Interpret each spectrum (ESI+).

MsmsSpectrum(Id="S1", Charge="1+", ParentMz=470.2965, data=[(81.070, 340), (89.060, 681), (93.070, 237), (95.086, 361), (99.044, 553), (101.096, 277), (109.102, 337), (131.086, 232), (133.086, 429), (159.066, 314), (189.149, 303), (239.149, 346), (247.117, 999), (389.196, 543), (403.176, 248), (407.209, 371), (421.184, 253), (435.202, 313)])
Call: Best ion formula, uncertain: C21H44NO10+. Estimated probability 0.56. RT = 7.5 min.
Peak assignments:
81.070 C6H9+
89.060 C4H9O2+
93.070 C7H9+
95.086 C7H11+
99.044 C5H7O2+
101.096 C6H13O+
109.102 C8H13+
131.086 C10H11+
133.086 C6H13O3+
159.066 C7H11O4+
189.149 C10H21O3+
239.149 C10H23O6+
247.117 C11H19O6+

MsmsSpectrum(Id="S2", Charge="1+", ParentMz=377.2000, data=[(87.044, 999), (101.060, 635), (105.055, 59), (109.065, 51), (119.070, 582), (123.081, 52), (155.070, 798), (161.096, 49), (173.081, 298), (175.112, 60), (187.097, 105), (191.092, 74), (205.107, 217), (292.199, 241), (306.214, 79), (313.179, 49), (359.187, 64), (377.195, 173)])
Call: Small ions: 173.081 C8H13O4+, 155.070 C8H11O3+, 123.081 C8H11O+, 119.070 C5H11O3+, 109.065 C7H9O+, 105.055 C4H9O3+, 101.060 C5H9O2+, 87.044 C4H7O2+. Candidate ion formulas, none certain: C18H33O6S+ (score 0.15, explains 82%). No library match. RT = 7.5 min

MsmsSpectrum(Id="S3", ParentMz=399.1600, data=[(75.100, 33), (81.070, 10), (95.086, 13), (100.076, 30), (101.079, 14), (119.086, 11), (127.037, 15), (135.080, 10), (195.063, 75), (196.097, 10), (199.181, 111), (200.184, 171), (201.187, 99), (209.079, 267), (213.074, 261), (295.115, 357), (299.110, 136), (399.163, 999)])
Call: Best ion formula, uncertain: C17H28NaO9+. Estimated probability 0.79. RT = 7.5 min.
Peak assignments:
127.037 C4H8NaO3+
195.063 C8H12NaO4+
209.079 C9H14NaO4+
213.074 C8H14NaO5+
295.115 C13H20NaO6+
299.110 C12H20NaO7+
399.163 C17H28NaO9+ (precursor)

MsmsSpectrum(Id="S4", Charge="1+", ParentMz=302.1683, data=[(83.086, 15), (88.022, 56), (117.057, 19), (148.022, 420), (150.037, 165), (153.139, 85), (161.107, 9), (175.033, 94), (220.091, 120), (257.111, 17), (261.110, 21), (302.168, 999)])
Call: Candidate ion formulas, none certain: C17H24N3S+ (score 0.84, explains 95%). Top candidate: [M+H]+ of C17H23N3S. Assuming C17H24N3S+: assigned ions: 257.111 C15H17N2S+, 220.091 C11H14N3S+, 175.033 C9H7N2S+, 153.139 C9H17N2+, 150.037 C8H8NS+, 148.022 C8H6NS+, 88.022 C3H6NS+. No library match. RT = 7.5 min

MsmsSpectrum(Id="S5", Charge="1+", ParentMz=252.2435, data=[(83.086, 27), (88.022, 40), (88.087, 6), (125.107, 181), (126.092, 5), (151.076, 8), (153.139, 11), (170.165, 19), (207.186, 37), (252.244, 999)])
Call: [M+H]+ of C15H29N3; best candidate, uncertain: 2,3-dicyclohexyl-1,1-dimethylguanidine, CN(C)C(=NC1CCCCC1)NC1CCCCC1. Estimated probability 0.51. RT = 7.5 min.
Ranked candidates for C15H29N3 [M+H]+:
2,3-dicyclohexyl-1,1-dimethylguanidine, CN(C)C(=NC1CCCCC1)NC1CCCCC1 0.51
other 0.49
Peak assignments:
83.086 C6H11+
125.107 C7H13N2+
153.139 C9H17N2+ loss of C6H13N
170.165 C9H20N3+ loss of C6H10
207.186 C13H23N2+ loss of C2H7N
252.244 C15H30N3+ (precursor)

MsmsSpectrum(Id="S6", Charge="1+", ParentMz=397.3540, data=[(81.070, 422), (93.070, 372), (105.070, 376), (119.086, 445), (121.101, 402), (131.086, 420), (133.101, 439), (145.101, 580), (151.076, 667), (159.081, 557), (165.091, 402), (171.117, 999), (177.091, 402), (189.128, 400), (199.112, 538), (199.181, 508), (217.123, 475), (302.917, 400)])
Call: The ion at 199.181 would be the monomer if this is a proton-bound dimer. Small ions: 171.117 C13H15+, 165.091 C10H13O2+, 151.076 C9H11O2+, 145.101 C11H13+, 133.101 C10H13+, 131.086 C10H11+, 121.101 C9H13+, 119.086 C9H11+, 105.070 C8H9+, 93.070 C7H9+, 81.070 C6H9+. Candidate ion formulas, none certain: C22H45N4O2+ (score 0.47, explains 95%). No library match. RT = 7.5 min

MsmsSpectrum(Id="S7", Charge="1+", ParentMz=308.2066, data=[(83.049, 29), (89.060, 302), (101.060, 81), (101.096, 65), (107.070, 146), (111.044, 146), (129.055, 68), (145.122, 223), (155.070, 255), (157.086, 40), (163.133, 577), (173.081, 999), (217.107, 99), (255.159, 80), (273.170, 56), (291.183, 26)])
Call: The ion is C14H30NO6+. Estimated probability 1.00. RT = 7.5 min.
Peak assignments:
89.060 C4H9O2+
101.060 C5H9O2+
101.096 C6H13O+
107.070 C4H11O3+
111.044 C6H7O2+
129.055 C6H9O3+
145.122 C8H17O2+
155.070 C8H11O3+
157.086 C8H13O3+
163.133 C8H19O3+
255.159 C14H23O4+ loss of 2 H2O + NH3
273.170 C14H25O5+ loss of H2O + NH3

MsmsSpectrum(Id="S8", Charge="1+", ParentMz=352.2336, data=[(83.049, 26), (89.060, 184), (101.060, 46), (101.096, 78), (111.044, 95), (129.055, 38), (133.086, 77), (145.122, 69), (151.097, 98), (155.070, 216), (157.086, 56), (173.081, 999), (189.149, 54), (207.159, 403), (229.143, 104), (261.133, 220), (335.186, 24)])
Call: [M+NH4]+ of C16H30O7; best candidate, uncertain: 6-[2-[2-(2-butoxyethoxy)ethoxy]ethoxy]-6-oxohexanoic acid, CCCCOCCOCCOCCOC(=O)CCCCC(=O)O. Estimated probability 0.56. RT = 7.6 min.
Ranked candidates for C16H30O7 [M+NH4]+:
6-[2-[2-(2-butoxyethoxy)ethoxy]ethoxy]-6-oxohexanoic acid, CCCCOCCOCCOCCOC(=O)CCCCC(=O)O 0.56
other 0.44
Peak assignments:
89.060 C4H9O2+
101.060 C5H9O2+
101.096 C6H13O+
111.044 C6H7O2+
133.086 C6H13O3+
145.122 C8H17O2+
151.097 C6H15O4+
155.070 C8H11O3+
157.086 C8H13O3+
173.081 C8H13O4+
189.149 C10H21O3+
207.159 C10H23O4+

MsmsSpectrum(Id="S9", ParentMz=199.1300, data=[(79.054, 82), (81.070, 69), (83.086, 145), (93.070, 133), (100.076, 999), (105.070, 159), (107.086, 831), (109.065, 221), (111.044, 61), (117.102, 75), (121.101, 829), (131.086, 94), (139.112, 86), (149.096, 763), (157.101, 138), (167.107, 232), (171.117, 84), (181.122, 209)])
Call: The ion is C11H19O3+. Estimated probability 0.91. RT = 7.6 min.
Peak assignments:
79.054 C6H7+
81.070 C6H9+
83.086 C6H11+
93.070 C7H9+
105.070 C8H9+ loss of C3H10O3
107.086 C8H11+ loss of C3H8O3
109.065 C7H9O+ loss of C4H10O2
111.044 C6H7O2+ loss of C5H12O
121.101 C9H13+ loss of C2H6O3
131.086 C10H11+ loss of CH8O3
139.112 C9H15O+ loss of C2H4O2
149.096 C10H13O+ loss of CH6O2
167.107 C10H15O2+ loss of CH4O
181.122 C11H17O2+ loss of H2O

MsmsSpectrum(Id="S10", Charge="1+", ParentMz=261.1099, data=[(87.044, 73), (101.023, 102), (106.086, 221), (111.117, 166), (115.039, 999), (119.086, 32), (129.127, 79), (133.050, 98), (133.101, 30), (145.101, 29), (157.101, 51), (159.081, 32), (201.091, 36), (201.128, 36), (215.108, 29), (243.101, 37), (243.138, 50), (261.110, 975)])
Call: Likely formula C13H18O4 ([M+Na]+, ion C13H18NaO4+). This scan alone may not settle the call. Estimated probability 0.83. RT = 7.6 min.
Peak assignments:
87.044 C4H7O2+
101.023 C4H5O3+
111.117 C8H15+
115.039 C5H7O3+
133.050 C5H9O4+
157.101 C12H13+
261.110 C13H18NaO4+ (precursor)

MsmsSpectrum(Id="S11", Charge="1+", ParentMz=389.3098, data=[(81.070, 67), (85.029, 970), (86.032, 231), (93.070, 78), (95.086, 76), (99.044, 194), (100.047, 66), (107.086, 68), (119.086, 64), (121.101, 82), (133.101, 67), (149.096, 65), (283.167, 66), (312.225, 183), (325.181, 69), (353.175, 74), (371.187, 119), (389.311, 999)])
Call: Best ion formula, uncertain: C21H42NO5+. The selected precursor is its M+1 isotope peak. Estimated probability 0.83. RT = 7.6 min

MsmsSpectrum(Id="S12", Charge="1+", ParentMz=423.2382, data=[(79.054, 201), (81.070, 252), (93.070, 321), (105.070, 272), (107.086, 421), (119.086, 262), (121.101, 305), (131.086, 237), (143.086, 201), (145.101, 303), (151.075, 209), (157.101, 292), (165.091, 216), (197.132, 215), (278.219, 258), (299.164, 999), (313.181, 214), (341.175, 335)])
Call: Small ions: 165.091 C10H13O2+, 157.101 C12H13+, 145.101 C11H13+, 143.086 C11H11+, 131.086 C10H11+, 121.101 C9H13+, 119.086 C9H11+, 107.086 C8H11+, 105.070 C8H9+, 93.070 C7H9+, 81.070 C6H9+, 79.054 C6H7+. No confident formula. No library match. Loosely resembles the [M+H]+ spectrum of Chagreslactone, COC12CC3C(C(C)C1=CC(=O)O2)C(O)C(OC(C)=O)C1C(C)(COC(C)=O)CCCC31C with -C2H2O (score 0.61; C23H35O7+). RT = 7.6 min

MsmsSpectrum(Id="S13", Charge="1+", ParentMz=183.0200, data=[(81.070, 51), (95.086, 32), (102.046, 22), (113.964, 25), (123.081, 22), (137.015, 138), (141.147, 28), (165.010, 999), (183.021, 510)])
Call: Likely formula C9H7ClO2 ([M+H]+, ion C9H8ClO2+). Estimated probability 0.88. RT = 7.6 min.
Ranked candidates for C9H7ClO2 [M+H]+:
4-chlorocinnamic acid, O=C(O)C=Cc1ccc(Cl)cc1 0.28
3-(2-chlorophenyl)prop-2-enoic acid, O=C(O)C=Cc1ccccc1Cl 0.06
6-chloro-3-methyl-3H-2-benzofuran-1-one, CC1OC(=O)c2cc(Cl)ccc21 0.04
3-(3-chlorophenyl)prop-2-enoic acid, O=C(O)C=Cc1cccc(Cl)c1 0.03
other 0.59
Peak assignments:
137.015 C8H6Cl+ loss of CH2O2
165.010 C9H6ClO+ loss of H2O
183.021 C9H8ClO2+ (precursor)

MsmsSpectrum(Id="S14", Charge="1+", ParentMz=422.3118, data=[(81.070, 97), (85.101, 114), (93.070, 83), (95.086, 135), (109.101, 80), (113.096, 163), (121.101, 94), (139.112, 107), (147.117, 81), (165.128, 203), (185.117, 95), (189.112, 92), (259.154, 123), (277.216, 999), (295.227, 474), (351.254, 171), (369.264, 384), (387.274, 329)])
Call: Tentatively the lipid MG 18:1;O3 (C21H40O7, [M+NH4]+). Estimated probability 0.51. RT = 7.7 min.
Peak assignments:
81.070 C6H9+
85.101 C6H13+
93.070 C7H9+
95.086 C7H11+
109.101 C8H13+
113.096 C7H13O+
121.101 C9H13+
139.112 C9H15O+
147.117 C11H15+
165.128 C11H17O+
185.117 C10H17O3+
189.112 C9H17O4+
277.216 C18H29O2+
295.227 C18H31O3+
351.254 C21H35O4+ loss of H9NO3
369.264 C21H37O5+ loss of 2 H2O + NH3
387.274 C21H39O6+ loss of H2O + NH3

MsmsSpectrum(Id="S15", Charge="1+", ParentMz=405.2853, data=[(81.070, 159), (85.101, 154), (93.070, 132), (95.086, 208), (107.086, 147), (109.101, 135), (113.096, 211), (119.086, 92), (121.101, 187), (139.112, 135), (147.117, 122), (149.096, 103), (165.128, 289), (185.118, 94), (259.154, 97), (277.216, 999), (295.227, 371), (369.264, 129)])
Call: Tentatively the lipid MG 18:1;O3 (C21H40O7, [M+H]+). Estimated probability 0.53. RT = 7.7 min.
Peak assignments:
81.070 C6H9+
85.101 C6H13+
93.070 C7H9+
95.086 C7H11+
107.086 C8H11+
109.101 C8H13+
113.096 C7H13O+
119.086 C9H11+
121.101 C9H13+
139.112 C9H15O+
147.117 C11H15+
149.096 C10H13O+
165.128 C11H17O+
185.118 C10H17O3+
259.154 C13H23O5+
277.216 C18H29O2+
295.227 C18H31O3+
369.264 C21H37O5+ loss of 2 H2O

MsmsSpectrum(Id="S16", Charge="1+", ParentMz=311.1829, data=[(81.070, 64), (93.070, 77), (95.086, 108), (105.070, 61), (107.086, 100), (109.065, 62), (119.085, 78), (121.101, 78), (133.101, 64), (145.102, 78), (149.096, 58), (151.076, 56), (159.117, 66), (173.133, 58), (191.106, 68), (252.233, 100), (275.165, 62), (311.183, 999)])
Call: Best ion formula, uncertain: C15H28NaO5+. Another ion of the same compound would help confirm this. Estimated probability 0.89. RT = 7.7 min.
Peak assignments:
81.070 C6H9+
93.070 C7H9+
95.086 C7H11+
105.070 C8H9+
107.086 C8H11+
109.065 C7H9O+
119.085 C9H11+
121.101 C9H13+
133.101 C10H13+
145.102 C11H13+
149.096 C10H13O+
151.076 C9H11O2+
159.117 C12H15+
173.133 C13H17+
191.106 C12H15O2+
311.183 C15H28NaO5+ (precursor)

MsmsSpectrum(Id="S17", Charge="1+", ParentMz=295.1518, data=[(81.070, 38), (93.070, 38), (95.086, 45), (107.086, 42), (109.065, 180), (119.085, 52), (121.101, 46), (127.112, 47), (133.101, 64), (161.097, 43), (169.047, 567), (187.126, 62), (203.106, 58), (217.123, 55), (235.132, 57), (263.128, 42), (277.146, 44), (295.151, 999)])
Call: Best ion formula, uncertain: C14H24NaO5+. Estimated probability 0.56. RT = 7.7 min.
Peak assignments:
81.070 C6H9+
93.070 C7H9+
95.086 C7H11+
107.086 C8H11+
109.065 C7H9O+
119.085 C9H11+
121.101 C9H13+
127.112 C8H15O+
133.101 C10H13+
161.097 C11H13O+
169.047 C6H10NaO4+
203.106 C13H15O2+ loss of CH9NaO3
217.123 C14H17O2+ loss of H7NaO3
235.132 C14H19O3+ loss of H5NaO2
295.151 C14H24NaO5+ (precursor)

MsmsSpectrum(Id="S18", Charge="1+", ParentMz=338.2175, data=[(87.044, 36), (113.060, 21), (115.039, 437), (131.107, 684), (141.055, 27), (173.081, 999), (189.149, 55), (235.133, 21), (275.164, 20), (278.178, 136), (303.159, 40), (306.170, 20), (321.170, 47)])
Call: Likely formula C15H28O7 ([M+NH4]+, ion C15H32NO7+). This scan alone may not settle the call. Estimated probability 0.76. RT = 7.8 min.
Peak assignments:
115.039 C5H7O3+
131.107 C7H15O2+
173.081 C8H13O4+
189.149 C10H21O3+

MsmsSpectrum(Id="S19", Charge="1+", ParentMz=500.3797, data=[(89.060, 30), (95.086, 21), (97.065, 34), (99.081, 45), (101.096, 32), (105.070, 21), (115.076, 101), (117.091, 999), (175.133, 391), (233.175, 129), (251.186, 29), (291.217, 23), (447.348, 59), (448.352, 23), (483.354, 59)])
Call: [M+NH4]+ of C24H50O9, probably PPG (8), CC(O)COC(C)COC(C)COC(C)COC(C)COC(C)COC(C)COC(C)CO. Estimated probability 0.77. RT = 7.8 min.
Ranked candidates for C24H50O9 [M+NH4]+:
PPG (8), CC(O)COC(C)COC(C)COC(C)COC(C)COC(C)COC(C)COC(C)CO 0.77
OCCCOCCCOCCCOCCCOCCCOCCCOCCCOCCCO 0.05
CC(O)COC(C)COC(C)COC(C)COCC(C)OCC(C)OCC(C)OCC(C)O 0.04
other 0.14
Peak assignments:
99.081 C6H11O+
115.076 C6H11O2+
117.091 C6H13O2+
175.133 C9H19O3+
233.175 C12H25O4+
483.354 C24H51O9+ loss of NH3

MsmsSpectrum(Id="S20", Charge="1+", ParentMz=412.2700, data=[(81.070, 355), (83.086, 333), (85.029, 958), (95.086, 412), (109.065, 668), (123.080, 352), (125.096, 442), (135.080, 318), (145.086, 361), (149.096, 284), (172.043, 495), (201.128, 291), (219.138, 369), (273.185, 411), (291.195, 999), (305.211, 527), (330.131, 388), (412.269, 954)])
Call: Best ion formula, uncertain: C22H38NO6+. Estimated probability 0.56. RT = 7.8 min.
Peak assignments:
81.070 C6H9+
83.086 C6H11+
85.029 C4H5O2+
95.086 C7H11+
109.065 C7H9O+
123.080 C8H11O+
125.096 C8H13O+
135.080 C9H11O+
145.086 C7H13O3+
149.096 C10H13O+
201.128 C14H17O+
219.138 C14H19O2+
291.195 C18H27O3+
305.211 C19H29O3+
412.269 C22H38NO6+ (precursor)

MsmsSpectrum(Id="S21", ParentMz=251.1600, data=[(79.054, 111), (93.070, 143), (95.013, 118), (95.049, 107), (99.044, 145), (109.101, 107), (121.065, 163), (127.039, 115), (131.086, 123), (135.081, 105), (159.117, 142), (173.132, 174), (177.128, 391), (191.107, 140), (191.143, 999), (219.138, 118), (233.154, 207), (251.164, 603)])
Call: Small ions: 109.101 C8H13+, 99.044 C5H7O2+. No confident formula. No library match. RT = 7.8 min

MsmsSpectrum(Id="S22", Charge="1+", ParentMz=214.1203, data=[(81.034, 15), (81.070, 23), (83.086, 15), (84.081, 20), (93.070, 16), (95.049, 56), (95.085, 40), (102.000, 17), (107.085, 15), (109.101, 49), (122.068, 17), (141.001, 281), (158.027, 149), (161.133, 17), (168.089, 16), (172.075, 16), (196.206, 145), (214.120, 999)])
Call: The ion is C12H17NNaO+. Another ion of the same compound would help confirm this. RT = 7.8 min

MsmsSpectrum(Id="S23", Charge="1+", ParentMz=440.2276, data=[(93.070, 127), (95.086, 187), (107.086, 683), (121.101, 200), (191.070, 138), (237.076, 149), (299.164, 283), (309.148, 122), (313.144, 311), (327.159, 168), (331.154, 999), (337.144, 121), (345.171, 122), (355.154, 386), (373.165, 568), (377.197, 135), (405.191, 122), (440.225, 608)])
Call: Precursor loses H2O + NH3 to 405.191. Candidate ion formulas, none certain: C22H34NO8+ (score 0.84, explains 97%). Top candidate: [M+NH4]+ of C22H30O8. Assuming C22H34NO8+: fragment formulas: 405.191 C22H29O7+, 377.197 C21H29O6+, 373.165 C21H25O6+, 355.154 C21H23O5+, 345.171 C20H25O5+, 337.144 C21H21O4+, 331.154 C19H23O5+, 327.159 C20H23O4+, 313.144 C19H21O4+, 309.148 C20H21O3+, 299.164 C19H23O3+, 237.076 C12H13O5+, 191.070 C11H11O3+, 121.101 C9H13+, 107.086 C8H11+, 95.086 C7H11+, 93.070 C7H9+. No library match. RT = 7.9 min

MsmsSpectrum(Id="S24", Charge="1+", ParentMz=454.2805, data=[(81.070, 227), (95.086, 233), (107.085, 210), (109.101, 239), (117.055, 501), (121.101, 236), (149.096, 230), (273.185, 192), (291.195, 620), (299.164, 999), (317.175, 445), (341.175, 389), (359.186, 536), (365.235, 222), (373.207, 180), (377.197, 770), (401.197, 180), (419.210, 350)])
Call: Best ion formula, uncertain: C24H40NO7+. Estimated probability 0.65. RT = 7.9 min.
Peak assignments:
81.070 C6H9+
95.086 C7H11+
107.085 C8H11+
109.101 C8H13+
117.055 C5H9O3+
121.101 C9H13+
149.096 C10H13O+
273.185 C18H25O2+
291.195 C18H27O3+
341.175 C21H25O4+
359.186 C21H27O5+ loss of C3H13NO2
365.235 C24H31NO2+•
377.197 C21H29O6+ loss of C3H11NO

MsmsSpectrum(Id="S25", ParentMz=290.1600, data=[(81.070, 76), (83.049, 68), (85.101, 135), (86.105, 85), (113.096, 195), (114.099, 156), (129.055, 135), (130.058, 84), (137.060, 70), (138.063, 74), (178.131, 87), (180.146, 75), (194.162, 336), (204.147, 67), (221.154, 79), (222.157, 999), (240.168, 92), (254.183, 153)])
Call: The ion is C13H24NO6+. This scan alone may not settle the call. Much of the strong signal is not assigned to this ion. RT = 8.0 min

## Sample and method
Source given for the study: environmental samples
MS platform: Q Exactive
Study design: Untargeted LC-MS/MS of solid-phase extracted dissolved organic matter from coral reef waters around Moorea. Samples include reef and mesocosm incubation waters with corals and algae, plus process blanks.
Preparation in this study: Water samples extracted by solid-phase extraction (PPL), analyzed by LC-MS/MS on a Q Exactive, positive-mode data-dependent acquisition.
This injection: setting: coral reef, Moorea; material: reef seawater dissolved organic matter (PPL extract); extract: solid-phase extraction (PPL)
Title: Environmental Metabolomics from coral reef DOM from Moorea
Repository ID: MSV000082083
